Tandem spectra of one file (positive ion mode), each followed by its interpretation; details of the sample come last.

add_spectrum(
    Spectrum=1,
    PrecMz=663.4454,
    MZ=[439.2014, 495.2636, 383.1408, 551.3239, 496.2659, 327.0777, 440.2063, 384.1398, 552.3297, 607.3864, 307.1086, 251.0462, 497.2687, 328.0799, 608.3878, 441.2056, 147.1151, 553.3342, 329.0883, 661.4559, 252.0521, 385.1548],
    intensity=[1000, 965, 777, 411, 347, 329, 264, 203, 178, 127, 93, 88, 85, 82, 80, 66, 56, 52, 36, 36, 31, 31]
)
[M+H]+ of C42H63O4P, probably Tris(2,4-di-tert-butylphenyl)phosphate, CC(C)(C)c1ccc(OP(=O)(Oc2ccc(C(C)(C)C)cc2C(C)(C)C)Oc2ccc(C(C)(C)C)cc2C(C)(C)C)c(C(C)(C)C)c1. Class: Organic phosphoric acids and derivatives. Confidence 0.82. It comes off at 7.4 min.
Annotated peaks: 147.1151: C11H15+ | 383.1408: C22H24O4P+ | 439.2014: C26H32O4P+ | 495.2636: C30H40O4P+ | 551.3239: C34H48O4P+ | 607.3864: C38H56O4P+
Possible structures for C42H63O4P [M+H]+ (probability): 82% Tris(2,4-di-tert-butylphenyl)phosphate, CC(C)(C)c1ccc(OP(=O)(Oc2ccc(C(C)(C)C)cc2C(C)(C)C)Oc2ccc(C(C)(C)C)cc2C(C)(C)C)c(C(C)(C)C)c1 | 18% not listed

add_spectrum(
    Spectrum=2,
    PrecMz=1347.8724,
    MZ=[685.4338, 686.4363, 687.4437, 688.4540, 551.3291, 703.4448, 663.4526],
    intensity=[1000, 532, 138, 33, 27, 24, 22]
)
Ion formula probably C84H126NaO8P2+. This ion alone may not settle the call. Some main peaks are unassigned, so the spectrum may be mixed. It comes off at 7.3 min.

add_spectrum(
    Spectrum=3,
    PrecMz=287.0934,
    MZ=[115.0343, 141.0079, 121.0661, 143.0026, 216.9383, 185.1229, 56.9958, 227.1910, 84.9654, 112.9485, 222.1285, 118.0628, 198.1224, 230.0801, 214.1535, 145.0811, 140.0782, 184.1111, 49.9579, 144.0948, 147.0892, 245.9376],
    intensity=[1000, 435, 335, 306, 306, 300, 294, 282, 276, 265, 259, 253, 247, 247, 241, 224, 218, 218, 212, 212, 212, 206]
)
Ion formula probably C14H15N4OS+. Some main peaks are unassigned, so the spectrum may be mixed. It comes off at 4.1 min.

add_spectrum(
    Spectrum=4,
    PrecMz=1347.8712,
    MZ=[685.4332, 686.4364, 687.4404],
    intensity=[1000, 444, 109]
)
Ion formula probably C84H126NaO8P2+. This ion alone may not settle the call. Some main peaks are unassigned, so the spectrum may be mixed. It comes off at 7.4 min.

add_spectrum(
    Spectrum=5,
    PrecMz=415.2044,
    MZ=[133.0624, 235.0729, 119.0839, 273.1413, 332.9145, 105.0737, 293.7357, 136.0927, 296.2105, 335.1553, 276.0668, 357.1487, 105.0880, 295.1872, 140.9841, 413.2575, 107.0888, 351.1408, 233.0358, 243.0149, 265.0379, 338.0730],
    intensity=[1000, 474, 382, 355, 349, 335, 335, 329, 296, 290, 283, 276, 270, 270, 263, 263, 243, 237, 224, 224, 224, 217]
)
Ion formula probably C26H27N2O3+. A better scan would help confirm this. Some main peaks are unassigned, so the spectrum may be mixed. It comes off at 5.5 min.

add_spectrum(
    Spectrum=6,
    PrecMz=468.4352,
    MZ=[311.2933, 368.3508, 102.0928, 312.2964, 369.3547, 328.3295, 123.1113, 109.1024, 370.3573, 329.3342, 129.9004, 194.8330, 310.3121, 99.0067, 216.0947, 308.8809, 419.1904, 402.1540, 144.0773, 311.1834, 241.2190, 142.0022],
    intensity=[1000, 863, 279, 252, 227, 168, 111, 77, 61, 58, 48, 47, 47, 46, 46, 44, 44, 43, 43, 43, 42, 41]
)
[M+H]+ of C29H57NO3; a weak lead is CCCCCCCCCCCCCCCCCC(=O)OCCN1C(C)(C)CC(O)CC1(C)C or something close to it. Class: Fatty Acyls. Confidence 0.70. It comes off at 6.4 min.
Annotated peaks: 99.0067: C4H3O3+ | 102.0928: C5H12NO+ | 109.1024: C8H13+ | 310.3121: C20H40NO+ | 311.2933: C20H39O2+ | 368.3508: C23H46NO2+
Possible structures for C29H57NO3 [M+H]+ (probability): 70% CCCCCCCCCCCCCCCCCC(=O)OCCN1C(C)(C)CC(O)CC1(C)C | 30% not listed

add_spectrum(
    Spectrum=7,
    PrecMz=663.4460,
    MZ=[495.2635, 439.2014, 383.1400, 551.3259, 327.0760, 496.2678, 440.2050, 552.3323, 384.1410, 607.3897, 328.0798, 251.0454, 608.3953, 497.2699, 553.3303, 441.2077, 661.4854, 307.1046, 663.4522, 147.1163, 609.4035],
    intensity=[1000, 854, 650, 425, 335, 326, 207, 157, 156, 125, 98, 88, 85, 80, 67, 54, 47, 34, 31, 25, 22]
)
[M+H]+ of C42H63O4P, probably Tris(2,4-di-tert-butylphenyl)phosphate, CC(C)(C)c1ccc(OP(=O)(Oc2ccc(C(C)(C)C)cc2C(C)(C)C)Oc2ccc(C(C)(C)C)cc2C(C)(C)C)c(C(C)(C)C)c1. Class: Organic phosphoric acids and derivatives. Confidence 0.82. It comes off at 7.6 min.
Annotated peaks: 383.1400: C22H24O4P+ | 439.2014: C26H32O4P+ | 495.2635: C30H40O4P+ | 551.3259: C34H48O4P+ | 607.3897: C38H56O4P+ | 663.4522: precursor
Possible structures for C42H63O4P [M+H]+ (probability): 82% Tris(2,4-di-tert-butylphenyl)phosphate, CC(C)(C)c1ccc(OP(=O)(Oc2ccc(C(C)(C)C)cc2C(C)(C)C)Oc2ccc(C(C)(C)C)cc2C(C)(C)C)c(C(C)(C)C)c1 | 18% not listed

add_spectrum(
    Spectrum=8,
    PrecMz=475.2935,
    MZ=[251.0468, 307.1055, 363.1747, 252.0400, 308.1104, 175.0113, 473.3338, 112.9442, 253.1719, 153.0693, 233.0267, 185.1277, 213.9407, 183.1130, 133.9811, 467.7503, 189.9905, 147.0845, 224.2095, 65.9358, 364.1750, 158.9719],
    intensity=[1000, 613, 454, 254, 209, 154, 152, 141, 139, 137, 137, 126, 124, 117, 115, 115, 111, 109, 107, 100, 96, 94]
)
Ion formula probably C28H44O4P+. Confidence 0.52. It comes off at 7.5 min.
Annotated peaks: 153.0693: C12H9+ | 183.1130: C7H20O3P+ | 307.1055: C16H20O4P+ | 363.1747: C20H28O4P+
Possible structures for C28H43O4P [M+H]+ (probability): 32% CC(C)(C)CC(C)(C)c1ccc(OP(=O)(O)Oc2ccc(C(C)(C)CC(C)(C)C)cc2)cc1 | 6% bis(4-tert-butylphenyl) 2-ethylhexyl phosphate, CCCCC(CC)COP(=O)(Oc1ccc(C(C)(C)C)cc1)Oc1ccc(C(C)(C)C)cc1 | 62% not listed

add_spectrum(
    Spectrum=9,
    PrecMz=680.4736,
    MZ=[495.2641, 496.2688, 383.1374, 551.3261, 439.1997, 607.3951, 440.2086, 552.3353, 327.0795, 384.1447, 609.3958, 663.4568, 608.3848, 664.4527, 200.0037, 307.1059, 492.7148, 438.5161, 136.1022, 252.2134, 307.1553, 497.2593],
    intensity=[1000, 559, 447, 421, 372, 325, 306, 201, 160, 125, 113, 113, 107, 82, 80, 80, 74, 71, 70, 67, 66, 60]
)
[M+NH4]+ of C42H63O4P, probably Tris(2,4-di-tert-butylphenyl)phosphate, CC(C)(C)c1ccc(OP(=O)(Oc2ccc(C(C)(C)C)cc2C(C)(C)C)Oc2ccc(C(C)(C)C)cc2C(C)(C)C)c(C(C)(C)C)c1. Class: Organic phosphoric acids and derivatives. Confidence 0.81. It comes off at 7.2 min.
Annotated peaks: 307.1059: C16H20O4P+ | 383.1374: C22H24O4P+ | 439.1997: C26H32O4P+ | 495.2641: C30H40O4P+ | 551.3261: C34H48O4P+ | 607.3951: C38H56O4P+ | 608.3848: C37H55NO4P+ | 663.4568: C42H64O4P+ | 664.4527: C41H63NO4P+
Possible structures for C42H63O4P [M+NH4]+ (probability): 81% Tris(2,4-di-tert-butylphenyl)phosphate, CC(C)(C)c1ccc(OP(=O)(Oc2ccc(C(C)(C)C)cc2C(C)(C)C)Oc2ccc(C(C)(C)C)cc2C(C)(C)C)c(C(C)(C)C)c1 | 19% not listed

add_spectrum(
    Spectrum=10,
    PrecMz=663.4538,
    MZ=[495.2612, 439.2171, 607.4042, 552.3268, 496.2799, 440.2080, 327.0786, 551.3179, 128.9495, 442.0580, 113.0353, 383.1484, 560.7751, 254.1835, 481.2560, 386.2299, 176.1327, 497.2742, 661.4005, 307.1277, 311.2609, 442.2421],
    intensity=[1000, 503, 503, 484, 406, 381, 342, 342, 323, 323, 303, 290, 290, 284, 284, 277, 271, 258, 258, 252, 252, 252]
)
The ion is C42H64O4P+. A better scan would help confirm this. Some main peaks are unassigned, so the spectrum may be mixed. It comes off at 6.5 min.

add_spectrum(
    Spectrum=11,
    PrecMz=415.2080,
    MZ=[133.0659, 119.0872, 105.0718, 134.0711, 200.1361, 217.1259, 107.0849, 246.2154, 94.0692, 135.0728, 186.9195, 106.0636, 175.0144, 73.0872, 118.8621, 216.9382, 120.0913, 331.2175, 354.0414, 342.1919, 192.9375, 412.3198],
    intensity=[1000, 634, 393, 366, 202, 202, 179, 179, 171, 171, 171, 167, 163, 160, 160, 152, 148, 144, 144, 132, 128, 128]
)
Ion formula probably C22H32NaO6+. A better scan would help confirm this. Some main peaks are unassigned, so the spectrum may be mixed. It comes off at 5.4 min.

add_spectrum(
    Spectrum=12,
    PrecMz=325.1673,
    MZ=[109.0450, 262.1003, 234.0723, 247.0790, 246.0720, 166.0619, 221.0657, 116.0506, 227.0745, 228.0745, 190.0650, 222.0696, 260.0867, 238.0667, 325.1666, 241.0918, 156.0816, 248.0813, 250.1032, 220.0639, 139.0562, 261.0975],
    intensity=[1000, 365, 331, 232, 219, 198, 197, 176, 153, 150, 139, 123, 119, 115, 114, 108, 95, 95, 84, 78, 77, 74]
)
[M+H]+ of C20H21FN2O, probably Citalopram, CN(C)CCCC1(c2ccc(F)cc2)OCc2cc(C#N)ccc21. Class: Benzene and substituted derivatives. Confidence 0.85. It comes off at 4.0 min.
Annotated peaks: 109.0450: C7H6F+ fluorobenzyl | 139.0562: C8H8FO+ | 222.0696: C15H9FN+ | 238.0667: C15H9FNO+ | 250.1032: C17H13FN+ | 262.1003: C18H13FN+ | 325.1666: precursor
Possible structures for C20H21FN2O [M+H]+ (probability): 85% Citalopram, CN(C)CCCC1(c2ccc(F)cc2)OCc2cc(C#N)ccc21 | 15% not listed

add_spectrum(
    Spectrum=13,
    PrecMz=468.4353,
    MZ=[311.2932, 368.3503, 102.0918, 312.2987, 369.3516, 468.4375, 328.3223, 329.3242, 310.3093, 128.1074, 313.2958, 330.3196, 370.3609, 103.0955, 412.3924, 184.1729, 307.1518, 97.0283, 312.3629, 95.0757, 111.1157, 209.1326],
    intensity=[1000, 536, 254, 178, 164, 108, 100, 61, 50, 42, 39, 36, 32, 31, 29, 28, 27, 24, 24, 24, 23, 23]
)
Likely CCCCCCCCCCCCCCCCCC(=O)OCCN1C(C)(C)CC(O)CC1(C)C or a close isomer (C29H57NO3, [M+H]+). Class: Fatty Acyls. Confidence 0.72. It comes off at 6.4 min.
Annotated peaks: 102.0918: C5H12NO+ | 128.1074: C7H14NO+ | 310.3093: C20H40NO+ | 311.2932: C20H39O2+ | 328.3223: C20H42NO2+ | 368.3503: C23H46NO2+ | 468.4375: precursor
Possible structures for C29H57NO3 [M+H]+ (probability): 72% CCCCCCCCCCCCCCCCCC(=O)OCCN1C(C)(C)CC(O)CC1(C)C | 28% not listed

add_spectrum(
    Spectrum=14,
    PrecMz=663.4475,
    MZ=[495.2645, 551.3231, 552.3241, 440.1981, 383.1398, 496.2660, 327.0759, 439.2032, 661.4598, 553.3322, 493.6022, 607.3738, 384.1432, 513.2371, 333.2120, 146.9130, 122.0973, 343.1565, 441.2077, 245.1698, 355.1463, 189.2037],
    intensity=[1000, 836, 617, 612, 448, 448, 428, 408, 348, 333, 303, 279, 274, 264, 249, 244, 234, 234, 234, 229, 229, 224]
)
Ion formula probably C42H64O4P+. Some main peaks are unassigned, so the spectrum may be mixed. It comes off at 6.9 min.

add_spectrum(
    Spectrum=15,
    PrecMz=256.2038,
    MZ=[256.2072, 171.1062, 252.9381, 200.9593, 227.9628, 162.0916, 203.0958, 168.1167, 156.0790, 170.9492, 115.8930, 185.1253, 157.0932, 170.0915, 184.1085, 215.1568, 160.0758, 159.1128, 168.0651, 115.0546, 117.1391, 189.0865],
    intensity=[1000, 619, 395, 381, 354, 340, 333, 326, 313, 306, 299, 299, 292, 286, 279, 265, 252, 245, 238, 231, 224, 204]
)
Ion formula probably C18H26N+. A better scan would help confirm this. Some main peaks are unassigned, so the spectrum may be mixed. It comes off at 5.8 min.

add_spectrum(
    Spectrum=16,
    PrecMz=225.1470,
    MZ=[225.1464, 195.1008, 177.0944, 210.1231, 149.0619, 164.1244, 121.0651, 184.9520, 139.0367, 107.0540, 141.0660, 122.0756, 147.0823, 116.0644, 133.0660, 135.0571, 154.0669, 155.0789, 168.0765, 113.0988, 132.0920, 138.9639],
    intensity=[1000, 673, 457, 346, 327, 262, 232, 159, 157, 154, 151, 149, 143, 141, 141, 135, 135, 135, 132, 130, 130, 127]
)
Ion formula probably C13H21O3+. A better scan would help confirm this. Some main peaks are unassigned, so the spectrum may be mixed. It comes off at 4.7 min.

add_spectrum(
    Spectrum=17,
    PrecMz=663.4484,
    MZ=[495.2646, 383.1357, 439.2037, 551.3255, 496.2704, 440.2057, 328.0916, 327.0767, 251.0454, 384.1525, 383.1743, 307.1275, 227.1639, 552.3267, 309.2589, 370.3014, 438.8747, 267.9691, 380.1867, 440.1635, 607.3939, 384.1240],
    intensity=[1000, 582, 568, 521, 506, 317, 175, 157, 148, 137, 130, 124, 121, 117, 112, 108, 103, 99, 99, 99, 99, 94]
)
Tentatively Tris(2,4-di-tert-butylphenyl)phosphate, CC(C)(C)c1ccc(OP(=O)(Oc2ccc(C(C)(C)C)cc2C(C)(C)C)Oc2ccc(C(C)(C)C)cc2C(C)(C)C)c(C(C)(C)C)c1 (C42H63O4P, [M+H]+). Class: Organic phosphoric acids and derivatives. Confidence 0.51. It comes off at 7.0 min.
Annotated peaks: 309.2589: C23H33+ | 383.1357: C22H24O4P+ | 383.1743: C23H28O3P+ | 439.2037: C26H32O4P+ | 495.2646: C30H40O4P+ | 551.3255: C34H48O4P+ | 607.3939: C38H56O4P+
Possible structures for C42H63O4P [M+H]+ (probability): 51% Tris(2,4-di-tert-butylphenyl)phosphate, CC(C)(C)c1ccc(OP(=O)(Oc2ccc(C(C)(C)C)cc2C(C)(C)C)Oc2ccc(C(C)(C)C)cc2C(C)(C)C)c(C(C)(C)C)c1 | 5% tris(2,6-ditert-butylphenyl) phosphate, CC(C)(C)c1cccc(C(C)(C)C)c1OP(=O)(Oc1c(C(C)(C)C)cccc1C(C)(C)C)Oc1c(C(C)(C)C)cccc1C(C)(C)C | 44% not listed

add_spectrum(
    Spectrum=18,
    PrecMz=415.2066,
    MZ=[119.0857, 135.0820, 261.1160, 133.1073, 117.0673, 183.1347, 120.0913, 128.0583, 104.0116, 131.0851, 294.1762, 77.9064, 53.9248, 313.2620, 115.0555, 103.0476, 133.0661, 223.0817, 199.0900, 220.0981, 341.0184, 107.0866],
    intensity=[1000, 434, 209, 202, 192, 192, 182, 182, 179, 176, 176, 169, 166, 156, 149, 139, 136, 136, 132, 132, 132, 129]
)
Ion formula probably C22H32NaO6+. It comes off at 5.2 min.

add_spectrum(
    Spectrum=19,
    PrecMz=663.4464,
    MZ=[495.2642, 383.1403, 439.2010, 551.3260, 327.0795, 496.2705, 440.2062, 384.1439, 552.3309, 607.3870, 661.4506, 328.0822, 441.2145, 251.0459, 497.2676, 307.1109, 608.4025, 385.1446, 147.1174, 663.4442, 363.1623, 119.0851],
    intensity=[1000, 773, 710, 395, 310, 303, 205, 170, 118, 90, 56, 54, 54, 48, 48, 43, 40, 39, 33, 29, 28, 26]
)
[M+H]+ of C42H63O4P, probably Tris(2,4-di-tert-butylphenyl)phosphate, CC(C)(C)c1ccc(OP(=O)(Oc2ccc(C(C)(C)C)cc2C(C)(C)C)Oc2ccc(C(C)(C)C)cc2C(C)(C)C)c(C(C)(C)C)c1. Class: Organic phosphoric acids and derivatives. Confidence 0.81. It comes off at 7.4 min.
Annotated peaks: 383.1403: C22H24O4P+ | 439.2010: C26H32O4P+ | 441.2145: C26H34O4P+ | 495.2642: C30H40O4P+ | 551.3260: C34H48O4P+ | 607.3870: C38H56O4P+ | 663.4442: precursor
Possible structures for C42H63O4P [M+H]+ (probability): 81% Tris(2,4-di-tert-butylphenyl)phosphate, CC(C)(C)c1ccc(OP(=O)(Oc2ccc(C(C)(C)C)cc2C(C)(C)C)Oc2ccc(C(C)(C)C)cc2C(C)(C)C)c(C(C)(C)C)c1 | 19% not listed

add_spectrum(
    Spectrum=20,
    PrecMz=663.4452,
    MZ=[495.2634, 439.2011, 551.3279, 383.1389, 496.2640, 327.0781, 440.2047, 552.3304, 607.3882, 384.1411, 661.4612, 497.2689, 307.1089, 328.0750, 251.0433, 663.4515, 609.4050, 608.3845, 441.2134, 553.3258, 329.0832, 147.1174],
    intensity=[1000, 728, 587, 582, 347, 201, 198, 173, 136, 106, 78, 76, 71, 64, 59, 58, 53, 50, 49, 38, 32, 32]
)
[M+H]+ of C42H63O4P, probably Tris(2,4-di-tert-butylphenyl)phosphate, CC(C)(C)c1ccc(OP(=O)(Oc2ccc(C(C)(C)C)cc2C(C)(C)C)Oc2ccc(C(C)(C)C)cc2C(C)(C)C)c(C(C)(C)C)c1. Class: Organic phosphoric acids and derivatives. Confidence 0.82. It comes off at 7.3 min.
Annotated peaks: 251.0433: C12H12O4P+ | 383.1389: C22H24O4P+ | 439.2011: C26H32O4P+ | 441.2134: C26H34O4P+ | 495.2634: C30H40O4P+ | 551.3279: C34H48O4P+ | 607.3882: C38H56O4P+ | 609.4050: C38H58O4P+ | 663.4515: precursor
Possible structures for C42H63O4P [M+H]+ (probability): 82% Tris(2,4-di-tert-butylphenyl)phosphate, CC(C)(C)c1ccc(OP(=O)(Oc2ccc(C(C)(C)C)cc2C(C)(C)C)Oc2ccc(C(C)(C)C)cc2C(C)(C)C)c(C(C)(C)C)c1 | 18% not listed

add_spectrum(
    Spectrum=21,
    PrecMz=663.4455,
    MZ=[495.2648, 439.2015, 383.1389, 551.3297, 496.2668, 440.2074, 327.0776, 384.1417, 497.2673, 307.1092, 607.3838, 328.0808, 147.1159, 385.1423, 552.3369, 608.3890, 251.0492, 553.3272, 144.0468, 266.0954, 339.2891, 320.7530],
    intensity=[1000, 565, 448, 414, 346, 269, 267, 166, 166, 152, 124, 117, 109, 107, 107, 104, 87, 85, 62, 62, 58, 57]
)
[M+H]+ of C42H63O4P, probably Tris(2,4-di-tert-butylphenyl)phosphate, CC(C)(C)c1ccc(OP(=O)(Oc2ccc(C(C)(C)C)cc2C(C)(C)C)Oc2ccc(C(C)(C)C)cc2C(C)(C)C)c(C(C)(C)C)c1. Class: Organic phosphoric acids and derivatives. Confidence 0.80. It comes off at 7.2 min.
Annotated peaks: 147.1159: C11H15+ | 383.1389: C22H24O4P+ | 439.2015: C26H32O4P+ | 495.2648: C30H40O4P+ | 551.3297: C34H48O4P+ | 607.3838: C38H56O4P+
Possible structures for C42H63O4P [M+H]+ (probability): 80% Tris(2,4-di-tert-butylphenyl)phosphate, CC(C)(C)c1ccc(OP(=O)(Oc2ccc(C(C)(C)C)cc2C(C)(C)C)Oc2ccc(C(C)(C)C)cc2C(C)(C)C)c(C(C)(C)C)c1 | 20% not listed

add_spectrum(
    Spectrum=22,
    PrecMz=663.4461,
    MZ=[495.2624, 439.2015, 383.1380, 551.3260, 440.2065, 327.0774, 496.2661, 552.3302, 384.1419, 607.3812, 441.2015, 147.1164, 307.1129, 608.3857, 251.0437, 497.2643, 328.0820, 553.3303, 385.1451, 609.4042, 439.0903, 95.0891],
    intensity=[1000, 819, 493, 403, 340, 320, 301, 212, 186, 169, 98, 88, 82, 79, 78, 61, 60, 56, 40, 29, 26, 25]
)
[M+H]+ of C42H63O4P, probably Tris(2,4-di-tert-butylphenyl)phosphate, CC(C)(C)c1ccc(OP(=O)(Oc2ccc(C(C)(C)C)cc2C(C)(C)C)Oc2ccc(C(C)(C)C)cc2C(C)(C)C)c(C(C)(C)C)c1. Class: Organic phosphoric acids and derivatives. Confidence 0.82. It comes off at 7.4 min.
Annotated peaks: 147.1164: C11H15+ | 251.0437: C12H12O4P+ | 307.1129: C23H15O+ | 383.1380: C22H24O4P+ | 439.2015: C26H32O4P+ | 495.2624: C30H40O4P+ | 551.3260: C34H48O4P+
Possible structures for C42H63O4P [M+H]+ (probability): 82% Tris(2,4-di-tert-butylphenyl)phosphate, CC(C)(C)c1ccc(OP(=O)(Oc2ccc(C(C)(C)C)cc2C(C)(C)C)Oc2ccc(C(C)(C)C)cc2C(C)(C)C)c(C(C)(C)C)c1 | 18% not listed

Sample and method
Mass spectrometer: maXis
Run details: run type: standard; extract: methanol; dose: 10 µM
Data set: NIH Pharmacologically Active Library
Accession: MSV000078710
